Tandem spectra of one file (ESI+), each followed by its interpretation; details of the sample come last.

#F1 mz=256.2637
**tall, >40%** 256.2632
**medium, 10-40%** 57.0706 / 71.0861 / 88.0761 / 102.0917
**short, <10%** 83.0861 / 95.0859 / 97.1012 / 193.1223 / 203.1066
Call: Tentatively Palmitamide, CCCCCCCCCCCCCCCC(N)=O or a related isomer (C16H33NO, [M+H]+). (p = 0.69). Elutes at 14 s.
Peak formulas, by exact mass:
- 57.0706: C4H9+
- 71.0861: C5H11+
- 83.0861: C6H11+
- 88.0761: C4H10NO+
- 95.0859: C7H11+
- 97.1012: C7H13+
- 102.0917: C5H12NO+
- 256.2632: C16H34NO+ (precursor)
Possible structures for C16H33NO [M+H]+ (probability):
- 69% Palmitamide, CCCCCCCCCCCCCCCC(N)=O
- 31% something else

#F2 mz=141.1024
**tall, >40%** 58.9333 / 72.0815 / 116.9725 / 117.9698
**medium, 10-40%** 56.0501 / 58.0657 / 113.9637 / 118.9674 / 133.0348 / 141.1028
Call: Ion formula C7H13N2O+; adduct and structure open. A better scan would help confirm this. Some main peaks are unassigned, so the spectrum may be mixed. Elutes at 15 s.

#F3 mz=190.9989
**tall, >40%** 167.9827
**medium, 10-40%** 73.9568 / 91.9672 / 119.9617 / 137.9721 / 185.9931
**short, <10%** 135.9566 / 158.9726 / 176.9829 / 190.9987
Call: Likely inorganic or metal-containing ion. (p = 0.80). Elutes at 16 s.

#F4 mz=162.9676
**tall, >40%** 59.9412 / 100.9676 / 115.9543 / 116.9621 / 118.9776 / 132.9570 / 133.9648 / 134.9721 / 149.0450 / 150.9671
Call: Likely inorganic or metal-containing ion. (p = 0.80). Elutes at 17 s.

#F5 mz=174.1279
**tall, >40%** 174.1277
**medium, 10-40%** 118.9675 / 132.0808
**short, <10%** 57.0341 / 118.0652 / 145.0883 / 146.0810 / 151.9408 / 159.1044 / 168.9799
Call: C12H16N+; most likely C12H15N as [M+H]+. No structure assigned. (p = 0.88). Elutes at 18 s.
Peak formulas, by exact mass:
- 118.0652: C8H8N+ (loss of C4H8)
- 132.0808: C9H10N+ (loss of C3H6)
- 145.0883: C10H11N+•
- 159.1044: C11H13N+•
- 174.1277: C12H16N+ (precursor)
Possible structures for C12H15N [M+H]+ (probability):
- 23% 2,2,4-Trimethyl-1,2-dihydroquinoline, CC1=CC(C)(C)Nc2ccccc21
- 77% something else

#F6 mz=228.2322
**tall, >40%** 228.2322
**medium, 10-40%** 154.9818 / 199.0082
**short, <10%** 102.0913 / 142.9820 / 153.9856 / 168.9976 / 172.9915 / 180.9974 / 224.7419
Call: Ion formula probably C14H30NO+. The call may need more than this one scan. Elutes at 76 s.

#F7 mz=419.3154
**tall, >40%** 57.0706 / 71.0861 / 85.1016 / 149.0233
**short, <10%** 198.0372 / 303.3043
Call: C26H43O4+; most likely C26H42O4 as [M+H]+. No structure assigned. Likely class: Benzene and substituted derivatives. (p = 0.98). Elutes at 156 s.
Peak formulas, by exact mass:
- 57.0706: C4H9+
- 71.0861: C5H11+
- 85.1016: C6H13+
- 149.0233: C8H5O3+
- 303.3043: C22H39+
Possible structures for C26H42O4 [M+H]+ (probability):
- 30% Diisononyl phthalate, CC(C)CCCCCCOC(=O)c1ccccc1C(=O)OCCCCCCC(C)C
- 5% Bis(3,5,5-trimethylhexyl) phthalate, CC(CCOC(=O)c1ccccc1C(=O)OCCC(C)CC(C)(C)C)CC(C)(C)C
- 3% bis(2,4-dimethylheptyl) benzene-1,2-dicarboxylate, CCCC(C)CC(C)COC(=O)c1ccccc1C(=O)OCC(C)CC(C)CCC
- 62% something else

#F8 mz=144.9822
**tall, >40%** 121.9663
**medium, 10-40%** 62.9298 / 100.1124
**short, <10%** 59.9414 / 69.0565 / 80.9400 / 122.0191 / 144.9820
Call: Likely inorganic or metal-containing ion. (p = 0.80). Elutes at 314 s.

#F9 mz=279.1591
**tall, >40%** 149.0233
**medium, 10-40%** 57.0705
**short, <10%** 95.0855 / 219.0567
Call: [M+H]+ of C16H22O4; probably Dibutyl phthalate, CCCCOC(=O)c1ccccc1C(=O)OCCCC or a near isomer. Likely class: Benzene and substituted derivatives. (p = 0.82). Elutes at 337 s.
Peak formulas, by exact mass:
- 57.0705: C4H9+
- 149.0233: C8H5O3+
Possible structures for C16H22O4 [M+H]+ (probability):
- 82% Dibutyl phthalate, CCCCOC(=O)c1ccccc1C(=O)OCCCC
- 6% Diisobutyl phthalate, CC(C)COC(=O)c1ccccc1C(=O)OCC(C)C
- 12% something else

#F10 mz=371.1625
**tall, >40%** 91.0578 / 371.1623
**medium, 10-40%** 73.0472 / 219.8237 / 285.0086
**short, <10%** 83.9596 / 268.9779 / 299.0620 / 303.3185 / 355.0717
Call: Likely siloxane background ion. (p = 0.95). Elutes at 364 s.

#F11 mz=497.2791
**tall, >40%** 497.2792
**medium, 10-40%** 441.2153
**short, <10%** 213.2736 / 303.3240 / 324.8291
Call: Ion formula C28H43NaO4P+; adduct and structure open. This ion alone may not settle the call. Elutes at 368 s.

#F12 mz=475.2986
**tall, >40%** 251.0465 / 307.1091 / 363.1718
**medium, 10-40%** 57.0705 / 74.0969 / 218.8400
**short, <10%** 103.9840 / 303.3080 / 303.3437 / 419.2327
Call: Tentatively bis(2,4-ditert-butylphenyl) hydrogen phosphate, CC(C)(C)c1ccc(OP(=O)(O)Oc2ccc(C(C)(C)C)cc2C(C)(C)C)c(C(C)(C)C)c1 (C28H43O4P, [M+H]+). Likely class: Organic phosphoric acids and derivatives. (p = 0.56). Elutes at 372 s.
Peak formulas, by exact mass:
- 57.0705: C4H9+
- 251.0465: C12H12O4P+
- 307.1091: C16H20O4P+
- 363.1718: C20H28O4P+
Possible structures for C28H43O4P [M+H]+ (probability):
- 56% bis(2,4-ditert-butylphenyl) hydrogen phosphate, CC(C)(C)c1ccc(OP(=O)(O)Oc2ccc(C(C)(C)C)cc2C(C)(C)C)c(C(C)(C)C)c1
- 44% something else

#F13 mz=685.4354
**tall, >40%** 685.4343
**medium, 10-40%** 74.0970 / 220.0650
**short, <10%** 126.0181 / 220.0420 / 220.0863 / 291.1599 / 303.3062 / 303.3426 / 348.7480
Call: Ion formula probably C42H63NaO4P+. This ion alone may not settle the call. Elutes at 375 s.

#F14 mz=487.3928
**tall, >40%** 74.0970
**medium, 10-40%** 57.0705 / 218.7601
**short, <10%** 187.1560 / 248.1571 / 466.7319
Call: By mass alone: 74.0970 C4H12N+. Ranked ion formulas (unconfirmed): C27H55N2O3S+, score 0.17. Elutes at 435 s.

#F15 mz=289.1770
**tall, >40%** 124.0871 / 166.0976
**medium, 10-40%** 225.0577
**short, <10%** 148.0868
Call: C14H21N6O+; most likely C14H20N6O as [M+H]+. No structure assigned. (p = 0.88). Elutes at 477 s.
Peak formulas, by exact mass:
- 124.0871: C6H10N3+
- 148.0868: C8H10N3+
- 166.0976: C8H12N3O+

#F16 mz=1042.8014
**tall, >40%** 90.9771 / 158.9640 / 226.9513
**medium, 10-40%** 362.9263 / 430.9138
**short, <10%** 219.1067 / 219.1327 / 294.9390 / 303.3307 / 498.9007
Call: Reads as salt cluster ion (C15H11O26F6Na14+). (p = 0.90). Elutes at 480 s.

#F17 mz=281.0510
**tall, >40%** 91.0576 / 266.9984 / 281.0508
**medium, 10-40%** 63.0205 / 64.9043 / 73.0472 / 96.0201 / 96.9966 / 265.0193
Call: Likely siloxane background ion. (p = 0.95). Elutes at 485 s.

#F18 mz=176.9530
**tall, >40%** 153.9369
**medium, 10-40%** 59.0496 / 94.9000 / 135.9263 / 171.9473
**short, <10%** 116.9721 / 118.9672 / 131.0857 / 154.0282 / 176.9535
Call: Likely inorganic or metal-containing ion. (p = 0.80). Elutes at 486 s.

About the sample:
MS platform: Q Exactive HF
Run type: blank
Study: V28 4 Cell Extracts of Synechococcus delta cutA and E. coli BW25113 WT after incubation with E. coli CutA
Keywords: Pulldown, CutA
